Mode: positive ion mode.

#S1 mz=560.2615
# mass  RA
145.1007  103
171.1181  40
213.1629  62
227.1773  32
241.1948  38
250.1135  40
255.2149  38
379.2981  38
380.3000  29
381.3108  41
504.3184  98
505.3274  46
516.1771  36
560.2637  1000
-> By mass alone: 145.1007 C11H13+. No formula scored well. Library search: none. RT = 255 s

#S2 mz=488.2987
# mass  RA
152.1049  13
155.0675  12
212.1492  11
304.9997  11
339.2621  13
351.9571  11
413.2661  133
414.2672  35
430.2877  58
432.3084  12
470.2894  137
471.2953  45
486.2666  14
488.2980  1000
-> Precursor loses H2O to 470.2894, C2H5NO2 to 413.2661. Ion formula C26H43NNaO6+; adduct and structure open. RT = 270 s

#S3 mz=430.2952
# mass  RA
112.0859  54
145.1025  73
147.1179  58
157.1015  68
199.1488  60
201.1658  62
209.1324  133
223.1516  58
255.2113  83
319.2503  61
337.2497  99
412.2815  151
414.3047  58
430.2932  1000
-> Ion formula C26H40NO4+; adduct and structure open. RT = 271 s

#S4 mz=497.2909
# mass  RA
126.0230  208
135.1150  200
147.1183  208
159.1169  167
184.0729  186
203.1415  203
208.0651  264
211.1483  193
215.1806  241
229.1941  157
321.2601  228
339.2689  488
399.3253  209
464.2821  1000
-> Precursor loses C6H8O6 to 321.2601. Tentative composition C27H45O6S+. This scan alone may not settle the call. RT = 280 s

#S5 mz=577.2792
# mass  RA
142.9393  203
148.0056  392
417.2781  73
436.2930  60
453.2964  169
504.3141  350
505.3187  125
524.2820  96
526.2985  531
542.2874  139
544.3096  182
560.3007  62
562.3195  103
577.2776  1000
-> No formula scored well. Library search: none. RT = 283 s

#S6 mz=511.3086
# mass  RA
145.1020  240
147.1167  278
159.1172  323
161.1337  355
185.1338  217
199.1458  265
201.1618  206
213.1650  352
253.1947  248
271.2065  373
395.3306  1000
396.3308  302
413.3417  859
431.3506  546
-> Precursor loses SO3 to 431.3506. By mass alone: 159.1172 C12H15+, 147.1167 C11H15+. No formula scored well. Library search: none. RT = 299 s

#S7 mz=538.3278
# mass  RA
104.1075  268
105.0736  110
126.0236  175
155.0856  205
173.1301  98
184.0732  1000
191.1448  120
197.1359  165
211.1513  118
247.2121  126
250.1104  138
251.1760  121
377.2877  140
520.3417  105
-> By mass alone: 155.0856 C12H11+, 104.1075 C5H14NO+. No formula scored well. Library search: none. RT = 305 s

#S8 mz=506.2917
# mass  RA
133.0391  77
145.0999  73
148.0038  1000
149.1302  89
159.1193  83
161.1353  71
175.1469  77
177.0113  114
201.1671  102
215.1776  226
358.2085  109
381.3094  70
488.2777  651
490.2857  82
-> Fragment formulas: 201.1671 C12H25S+, 159.1193 C9H19S+. [M+Na]+ of C26H45NO5S; probably Taurolithocholic acid, CC(CCC(=O)NCCS(=O)(=O)O)C1CCC2C3CCC4CC(O)CCC4(C)C3CCC12C or a near isomer. Likely class: Steroids and steroid derivatives. Confidence 0.76. RT = 310 s

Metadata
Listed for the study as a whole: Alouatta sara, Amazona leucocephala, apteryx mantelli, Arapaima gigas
MS platform: maXis
Method: Kinetex Polar C18, qTOF maXis, positive mode
Extract: methanol, 6x diluted
Title: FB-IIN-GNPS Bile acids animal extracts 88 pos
Tags: bile acids, animal extract
